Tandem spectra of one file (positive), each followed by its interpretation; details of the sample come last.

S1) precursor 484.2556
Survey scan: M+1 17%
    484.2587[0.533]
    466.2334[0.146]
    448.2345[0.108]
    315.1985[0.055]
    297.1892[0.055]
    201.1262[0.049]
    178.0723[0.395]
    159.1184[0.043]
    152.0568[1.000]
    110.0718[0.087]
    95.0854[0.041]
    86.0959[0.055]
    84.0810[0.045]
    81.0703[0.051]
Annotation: Precursor loses 2 H2O to 448.2345. Fragments with one fitting formula: 86.0959 C5H12N+, 81.0703 C6H9+. tR 535 s. Energy setting: 32.

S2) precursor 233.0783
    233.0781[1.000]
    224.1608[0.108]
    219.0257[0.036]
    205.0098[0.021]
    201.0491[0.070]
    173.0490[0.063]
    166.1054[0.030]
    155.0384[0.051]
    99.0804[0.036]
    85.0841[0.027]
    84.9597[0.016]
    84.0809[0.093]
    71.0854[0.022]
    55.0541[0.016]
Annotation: Fragments with one fitting formula: 99.0804 C6H11O+, 84.0809 C5H10N+, 71.0854 C5H11+, 55.0541 C4H7+. The spectrum may be mixed. tR 539 s. Energy setting: 32.

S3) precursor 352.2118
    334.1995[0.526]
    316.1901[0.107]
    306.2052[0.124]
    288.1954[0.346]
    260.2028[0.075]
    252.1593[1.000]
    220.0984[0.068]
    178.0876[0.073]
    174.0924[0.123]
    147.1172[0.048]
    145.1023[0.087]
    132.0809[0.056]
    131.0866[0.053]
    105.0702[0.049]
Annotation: Likely formula C19H29NO5 ([M+H]+, ion C19H30NO5+). The spectrum may be mixed. tR 535 s. Energy setting: 32.
Peak assignments: 105.0702 C8H9+; 131.0866 C10H11+; 132.0809 C9H10N+; 147.1172 C11H15+; 174.0924 C11H12NO+; 252.1593 C14H22NO3+; 288.1954 C18H26NO2+ (loss of CH2O2 + H2O); 316.1901 C19H26NO3+ (loss of 2 H2O)

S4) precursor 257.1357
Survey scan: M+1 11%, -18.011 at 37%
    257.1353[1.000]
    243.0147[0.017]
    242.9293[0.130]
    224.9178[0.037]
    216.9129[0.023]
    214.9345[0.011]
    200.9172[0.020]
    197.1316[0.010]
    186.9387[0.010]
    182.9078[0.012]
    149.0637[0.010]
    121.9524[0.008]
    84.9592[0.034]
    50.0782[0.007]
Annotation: Reads as inorganic or metal-containing ion. tR 539 s. Energy setting: 32.

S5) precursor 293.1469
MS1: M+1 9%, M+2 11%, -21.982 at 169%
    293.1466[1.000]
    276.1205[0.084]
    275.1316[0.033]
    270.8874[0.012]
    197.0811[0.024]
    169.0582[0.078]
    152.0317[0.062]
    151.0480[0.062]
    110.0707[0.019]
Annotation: Tentatively the lipid FA 8:1 amide of glutamine (C13H22N2O4, [M+Na]+). tR 536 s. Energy setting: 32.
Peak assignments: 151.0480 C5H8N2NaO2+; 152.0317 C5H7NNaO3+; 169.0582 C5H10N2NaO3+; 197.0811 C10H13O4+ (loss of C3H9N2Na); 276.1205 C13H19NNaO4+ (loss of NH3); 293.1466 precursor

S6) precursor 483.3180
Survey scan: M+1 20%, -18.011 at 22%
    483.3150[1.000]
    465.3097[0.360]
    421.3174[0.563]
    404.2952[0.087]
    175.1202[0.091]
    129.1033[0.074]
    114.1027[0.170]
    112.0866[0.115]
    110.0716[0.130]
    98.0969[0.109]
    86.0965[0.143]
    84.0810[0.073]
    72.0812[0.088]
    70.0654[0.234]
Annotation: Fragments with one fitting formula: 114.1027 C5H12N3+, 112.0866 C5H10N3+, 110.0716 C5H8N3+, 98.0969 C6H12N+, 86.0965 C5H12N+, 84.0810 C5H10N+, 72.0812 C4H10N+, 70.0654 C4H8N+. tR 540 s. Energy setting: 32.

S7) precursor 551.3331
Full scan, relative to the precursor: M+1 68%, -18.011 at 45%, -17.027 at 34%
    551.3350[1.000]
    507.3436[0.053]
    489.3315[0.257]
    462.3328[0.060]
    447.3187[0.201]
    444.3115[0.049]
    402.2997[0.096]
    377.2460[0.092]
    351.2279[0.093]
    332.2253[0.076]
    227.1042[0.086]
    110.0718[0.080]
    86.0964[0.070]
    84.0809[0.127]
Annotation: Best ion formula, uncertain: C29H47N2O8+. This ion alone may not settle the call. tR 539 s. Energy setting: 32.
Peak assignments: 84.0809 C5H10N+; 86.0964 C5H12N+; 351.2279 C19H31N2O4+; 402.2997 C25H40NO3+; 444.3115 C27H42NO4+; 462.3328 C28H46O5+•; 489.3315 C28H45N2O5+ (loss of CH2O3); 507.3436 C28H47N2O6+ (loss of CO2); 551.3350 precursor

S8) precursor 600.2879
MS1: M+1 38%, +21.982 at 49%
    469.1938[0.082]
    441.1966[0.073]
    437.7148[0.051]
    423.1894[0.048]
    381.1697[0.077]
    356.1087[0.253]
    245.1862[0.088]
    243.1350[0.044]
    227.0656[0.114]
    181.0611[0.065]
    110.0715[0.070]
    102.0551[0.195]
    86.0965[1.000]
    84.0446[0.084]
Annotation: Likely formula C26H41N5O11 ([M+H]+, ion C26H42N5O11+). tR 536 s. Energy setting: 32.
Peak assignments: 84.0446 C4H6NO+; 86.0965 C5H12N+; 102.0551 C4H8NO2+; 110.0715 C5H8N3+; 181.0611 C8H9N2O3+; 227.0656 C9H11N2O5+; 243.1350 C11H19N2O4+; 245.1862 C12H25N2O3+; 356.1087 C14H18N3O8+; 381.1697 C23H25O5+; 441.1966 C19H29N4O8+; 469.1938 C20H29N4O9+

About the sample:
Species: Homo sapiens
Mass spectrometer: Thermo Q Exactive HF-X Orbitrap
Sample: birth outcome: Live birth; material: seminal plasma; clinical group: normal semen quality; seminal quality: NSQ; chromatography: Reversed phase; Acquity UPLC HSS T3 C18 (100 x 2.1mm, 1.8um)
Title: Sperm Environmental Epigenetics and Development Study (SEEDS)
